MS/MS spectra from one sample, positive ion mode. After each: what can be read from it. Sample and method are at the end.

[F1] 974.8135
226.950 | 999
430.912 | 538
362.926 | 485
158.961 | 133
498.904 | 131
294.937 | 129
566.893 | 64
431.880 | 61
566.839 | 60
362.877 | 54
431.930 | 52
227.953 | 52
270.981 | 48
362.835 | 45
Ion formula probably C63H108NO6+. A better scan would help confirm this. Much of the strong signal is not assigned to this ion. Elutes at 671 s.

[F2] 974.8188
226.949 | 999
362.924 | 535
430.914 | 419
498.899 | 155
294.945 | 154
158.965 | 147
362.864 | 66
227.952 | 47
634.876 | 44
Probably not a sample metabolite as such: salt cluster ion, C14H14O28Na15+. Confidence 0.65. Elutes at 673 s.

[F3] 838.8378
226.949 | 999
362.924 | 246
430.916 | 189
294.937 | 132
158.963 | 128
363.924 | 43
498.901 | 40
Probably not a sample metabolite as such: salt cluster ion, C12H8O20F6Na11+. Confidence 0.89. Elutes at 675 s.

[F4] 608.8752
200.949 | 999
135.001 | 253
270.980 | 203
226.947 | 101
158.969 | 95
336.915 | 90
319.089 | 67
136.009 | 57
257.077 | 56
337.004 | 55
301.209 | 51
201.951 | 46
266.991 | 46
Reads as inorganic or metal-containing ion. Confidence 0.80. Elutes at 675 s.

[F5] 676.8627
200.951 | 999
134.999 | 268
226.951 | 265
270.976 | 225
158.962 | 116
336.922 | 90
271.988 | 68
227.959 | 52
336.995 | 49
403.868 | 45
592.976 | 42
Reads as inorganic or metal-containing ion. Confidence 0.80. Elutes at 676 s.

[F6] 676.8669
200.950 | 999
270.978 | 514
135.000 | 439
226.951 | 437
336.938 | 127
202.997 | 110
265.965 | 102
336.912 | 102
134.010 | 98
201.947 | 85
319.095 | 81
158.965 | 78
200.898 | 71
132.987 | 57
Reads as inorganic or metal-containing ion. Confidence 0.80. Elutes at 678 s.

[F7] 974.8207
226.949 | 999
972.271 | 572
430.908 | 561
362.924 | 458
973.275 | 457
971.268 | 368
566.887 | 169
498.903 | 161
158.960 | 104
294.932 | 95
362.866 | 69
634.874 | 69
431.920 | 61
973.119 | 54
Ion formula probably C63H108NO6+. A better scan would help confirm this. Much of the strong signal is not assigned to this ion. Elutes at 679 s.

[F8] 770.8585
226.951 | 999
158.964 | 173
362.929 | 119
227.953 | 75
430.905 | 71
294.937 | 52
Probably not a sample metabolite as such: salt cluster ion, C11H7O18F6Na10+. Confidence 0.90. Elutes at 684 s.

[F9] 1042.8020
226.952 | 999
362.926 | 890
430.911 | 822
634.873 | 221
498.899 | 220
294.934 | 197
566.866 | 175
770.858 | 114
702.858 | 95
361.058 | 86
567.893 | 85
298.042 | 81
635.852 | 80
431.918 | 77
Probably not a sample metabolite as such: salt cluster ion, C15H11O26F6Na14+. Confidence 0.94. Elutes at 686 s.

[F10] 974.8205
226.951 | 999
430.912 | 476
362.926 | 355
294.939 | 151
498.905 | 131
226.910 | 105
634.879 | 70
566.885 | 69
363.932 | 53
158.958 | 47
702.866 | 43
Ion formula probably C63H108NO6+. A better scan would help confirm this. Much of the strong signal is not assigned to this ion. Elutes at 702 s.

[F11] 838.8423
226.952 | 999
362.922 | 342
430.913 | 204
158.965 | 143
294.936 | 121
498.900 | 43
Probably not a sample metabolite as such: salt cluster ion, C12H8O20F6Na11+. Confidence 0.89. Elutes at 707 s.

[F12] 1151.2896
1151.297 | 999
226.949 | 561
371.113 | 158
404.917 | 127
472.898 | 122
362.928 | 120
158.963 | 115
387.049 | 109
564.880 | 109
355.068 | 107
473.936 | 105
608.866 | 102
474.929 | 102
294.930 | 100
Reads as siloxane background ion. A better scan would help confirm this. Confidence 0.93. Elutes at 709 s.

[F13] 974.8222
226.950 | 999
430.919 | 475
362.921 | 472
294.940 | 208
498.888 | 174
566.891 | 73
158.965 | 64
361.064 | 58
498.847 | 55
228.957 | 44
Probably not a sample metabolite as such: salt cluster ion, C14H14O28Na15+. Confidence 0.65. Elutes at 710 s.

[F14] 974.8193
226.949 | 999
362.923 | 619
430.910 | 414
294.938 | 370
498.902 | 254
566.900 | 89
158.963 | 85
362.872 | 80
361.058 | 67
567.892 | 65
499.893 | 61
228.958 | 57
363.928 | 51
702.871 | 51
Probably not a sample metabolite as such: salt cluster ion, C14H14O28Na15+. Confidence 0.65. Elutes at 712 s.

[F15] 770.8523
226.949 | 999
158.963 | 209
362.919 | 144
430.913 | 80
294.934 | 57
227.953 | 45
Probably not a sample metabolite as such: salt cluster ion, C11H7O18F6Na10+. A better scan would help confirm this. Confidence 0.88. Elutes at 715 s.

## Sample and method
Source given for the study: animalia
Mass spectrometer: maXis
Preparation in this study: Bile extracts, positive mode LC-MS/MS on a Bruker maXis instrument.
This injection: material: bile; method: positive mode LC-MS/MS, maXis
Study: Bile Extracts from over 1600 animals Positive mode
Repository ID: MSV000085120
